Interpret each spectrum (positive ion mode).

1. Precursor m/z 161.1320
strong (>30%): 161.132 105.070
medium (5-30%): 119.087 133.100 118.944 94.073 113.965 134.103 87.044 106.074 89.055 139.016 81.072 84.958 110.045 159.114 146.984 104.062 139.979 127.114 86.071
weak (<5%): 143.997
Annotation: Tentative composition C12H17+. Retention time: 4.9 min.
Assigned peaks: m/z 105.070 C8H9+ (C4H8 lost) | m/z 133.100 C10H13+ (C2H4 lost) | m/z 161.132 precursor

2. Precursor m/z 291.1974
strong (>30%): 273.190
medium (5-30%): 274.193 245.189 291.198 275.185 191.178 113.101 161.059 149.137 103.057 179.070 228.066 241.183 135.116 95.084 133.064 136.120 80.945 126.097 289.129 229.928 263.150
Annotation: Tentative composition C18H27O3+. A better scan would help confirm this. Retention time: 4.9 min.

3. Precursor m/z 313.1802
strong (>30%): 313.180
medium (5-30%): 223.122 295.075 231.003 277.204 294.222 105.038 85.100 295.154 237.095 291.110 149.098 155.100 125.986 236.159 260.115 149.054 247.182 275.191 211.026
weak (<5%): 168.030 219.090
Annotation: Tentative composition C18H26NaO3+. Another ion of the same compound would help confirm this. Retention time: 4.9 min.

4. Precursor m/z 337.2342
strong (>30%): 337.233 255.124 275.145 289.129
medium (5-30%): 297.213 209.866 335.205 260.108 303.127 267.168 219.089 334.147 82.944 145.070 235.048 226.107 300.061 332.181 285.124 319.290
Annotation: Tentative composition C18H34NaO4+. Another ion of the same compound would help confirm this. Some main peaks are unassigned, so the spectrum may be mixed. Retention time: 5.0 min.

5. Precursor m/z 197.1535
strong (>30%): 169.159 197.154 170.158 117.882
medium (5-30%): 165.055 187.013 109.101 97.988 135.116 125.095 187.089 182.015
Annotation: Tentative composition C12H21O2+. Retention time: 5.1 min.
Assigned peaks: m/z 109.101 C8H13+ (C4H8O2 lost) | m/z 125.095 C8H13O+ (C4H8O lost) | m/z 135.116 C10H15+ (C2H6O2 lost) | m/z 169.159 C11H21O+ (CO lost) | m/z 197.154 precursor
Candidates, with the chance of each: 0.16 C=C(C)COCC(=C)COCC(=C)C as [M+H]+ | 0.08 C=C(C)C1CC(CC(=O)OC)C1(C)C as [M+H]+ | 0.07 methyl (6S)-6,7-dimethyl-3-methylideneoct-7-enoate, C=C(CCC(C)C(=C)C)CC(=O)OC as [M+H]+ | 0.04 2-Ethylbutyric anhydride, CCC(CC)C(=O)OC(=O)C(CC)CC as [M+H-H2O]+ | 0.65 not listed

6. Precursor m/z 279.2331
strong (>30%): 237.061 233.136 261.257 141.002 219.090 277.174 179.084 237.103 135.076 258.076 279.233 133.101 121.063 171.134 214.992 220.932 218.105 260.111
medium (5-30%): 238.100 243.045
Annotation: Tentative composition C18H31O2+. Another ion of the same compound would help confirm this. Some main peaks are unassigned, so the spectrum may be mixed. Retention time: 5.2 min.

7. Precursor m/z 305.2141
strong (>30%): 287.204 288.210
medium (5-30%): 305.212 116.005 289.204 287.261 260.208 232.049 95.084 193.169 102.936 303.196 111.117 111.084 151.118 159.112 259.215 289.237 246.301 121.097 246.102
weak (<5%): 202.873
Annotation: Precursor loses H2O to 287.204. By mass alone: 111.117 C8H15+. Formula candidates: C16H33O3S+ (score 0.34, explains 35%). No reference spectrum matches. Retention time: 5.2 min.

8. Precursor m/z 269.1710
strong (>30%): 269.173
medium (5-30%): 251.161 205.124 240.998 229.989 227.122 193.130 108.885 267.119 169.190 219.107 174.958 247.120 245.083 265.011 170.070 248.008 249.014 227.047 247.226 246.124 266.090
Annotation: Tentative composition C13H26NaO4+. Another ion of the same compound would help confirm this. Retention time: 5.3 min.

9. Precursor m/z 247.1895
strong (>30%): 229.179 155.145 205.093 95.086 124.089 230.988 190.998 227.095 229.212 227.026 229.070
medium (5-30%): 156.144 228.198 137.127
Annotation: [M+H]+ of MG 10:0, C13H26O4. Retention time: 5.3 min.

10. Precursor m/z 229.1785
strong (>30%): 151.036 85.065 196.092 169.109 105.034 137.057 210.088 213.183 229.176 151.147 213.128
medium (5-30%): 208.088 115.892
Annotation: Tentative composition C13H25O3+. A better scan would help confirm this. Retention time: 5.3 min.

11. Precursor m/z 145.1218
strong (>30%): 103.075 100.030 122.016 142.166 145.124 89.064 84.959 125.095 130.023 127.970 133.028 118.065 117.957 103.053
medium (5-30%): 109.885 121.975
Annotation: Tentative composition C8H17O2+. Some main peaks are unassigned, so the spectrum may be mixed. Retention time: 5.3 min.

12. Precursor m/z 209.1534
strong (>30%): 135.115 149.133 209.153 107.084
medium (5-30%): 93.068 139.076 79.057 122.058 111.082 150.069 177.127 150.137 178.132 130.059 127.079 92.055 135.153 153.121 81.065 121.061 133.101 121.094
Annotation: The ion is C13H21O2+. Some main peaks are unassigned, so the spectrum may be mixed. Retention time: 5.4 min.

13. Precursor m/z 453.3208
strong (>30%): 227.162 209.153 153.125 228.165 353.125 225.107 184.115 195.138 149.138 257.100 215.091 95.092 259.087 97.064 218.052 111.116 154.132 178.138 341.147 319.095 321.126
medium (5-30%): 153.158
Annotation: Tentative composition C26H45O6+. Some main peaks are unassigned, so the spectrum may be mixed. Retention time: 5.4 min.

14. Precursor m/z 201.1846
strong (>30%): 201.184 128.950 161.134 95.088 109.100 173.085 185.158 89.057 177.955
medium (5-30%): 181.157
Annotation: Tentative composition C12H25O2+. Some main peaks are unassigned, so the spectrum may be mixed. Retention time: 5.5 min.

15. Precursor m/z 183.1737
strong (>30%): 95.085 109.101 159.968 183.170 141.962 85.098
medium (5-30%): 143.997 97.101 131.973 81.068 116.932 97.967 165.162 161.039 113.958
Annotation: Tentative composition C12H23O+. A better scan would help confirm this. Retention time: 5.5 min.

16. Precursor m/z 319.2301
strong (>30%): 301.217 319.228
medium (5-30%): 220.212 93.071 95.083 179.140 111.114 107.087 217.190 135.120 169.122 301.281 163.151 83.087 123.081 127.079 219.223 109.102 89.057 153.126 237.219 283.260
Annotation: By mass alone: 123.081 C8H11O+, 109.102 C8H13+, 93.071 C7H9+. No formula scored well. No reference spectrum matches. Retention time: 5.5 min.

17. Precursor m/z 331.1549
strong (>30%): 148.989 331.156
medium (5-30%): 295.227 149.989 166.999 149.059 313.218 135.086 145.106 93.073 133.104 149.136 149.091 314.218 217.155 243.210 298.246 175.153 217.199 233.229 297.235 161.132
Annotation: By mass alone: 149.091 C5H13N2O3+. No formula scored well. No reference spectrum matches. Retention time: 5.5 min.

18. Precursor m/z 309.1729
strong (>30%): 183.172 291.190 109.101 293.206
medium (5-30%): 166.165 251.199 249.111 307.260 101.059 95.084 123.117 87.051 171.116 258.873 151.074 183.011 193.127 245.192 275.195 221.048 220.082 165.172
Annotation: By mass alone: 123.117 C9H15+. No formula scored well. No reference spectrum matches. Retention time: 5.5 min.

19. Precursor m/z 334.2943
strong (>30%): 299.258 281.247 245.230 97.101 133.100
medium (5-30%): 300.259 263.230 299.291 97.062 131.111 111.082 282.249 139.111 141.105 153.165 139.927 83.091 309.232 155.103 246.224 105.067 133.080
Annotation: Tentatively 9,10-Dihydroxystearic acid, CCCCCCCCC(O)C(O)CCCCCCCC(=O)O or a related isomer (C18H36O4, [M+NH4]+). Some main peaks are unassigned, so the spectrum may be mixed. Retention time: 5.7 min.

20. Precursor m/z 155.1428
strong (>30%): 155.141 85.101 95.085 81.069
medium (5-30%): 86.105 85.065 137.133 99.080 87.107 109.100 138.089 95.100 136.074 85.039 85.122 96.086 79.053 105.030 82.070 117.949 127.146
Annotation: Precursor loses C2H6O to 109.100, C4H8 to 99.080. Formula candidates: C10H19O+ (score 0.91, explains 53%). The first would be C10H18O as [M+H]+. If C10H19O+: main product ions: 137.133 C10H17+, 109.100 C8H13+, 99.080 C6H11O+, 95.085 C7H11+, 85.101 C6H13+, 85.065 C5H9O+, 81.069 C6H9+, 79.053 C6H7+. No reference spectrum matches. Retention time: 5.7 min.

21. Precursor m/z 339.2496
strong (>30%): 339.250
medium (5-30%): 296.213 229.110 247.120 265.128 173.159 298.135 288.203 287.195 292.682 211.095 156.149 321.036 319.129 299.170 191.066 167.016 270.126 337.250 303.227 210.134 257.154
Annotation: The ion is C18H36NaO4+. Another ion of the same compound would help confirm this. Retention time: 5.7 min.

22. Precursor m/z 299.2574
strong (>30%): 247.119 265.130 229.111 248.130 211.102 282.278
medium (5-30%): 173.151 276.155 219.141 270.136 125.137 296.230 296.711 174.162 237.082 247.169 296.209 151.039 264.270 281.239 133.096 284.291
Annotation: Tentative composition C18H35O3+. A better scan would help confirm this. Some main peaks are unassigned, so the spectrum may be mixed. Retention time: 5.7 min.

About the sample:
Study organism: Homo sapiens
MS platform: maXis
Method: UPLC-Q-TOF maXis positive mode
Material: personal beauty product
Data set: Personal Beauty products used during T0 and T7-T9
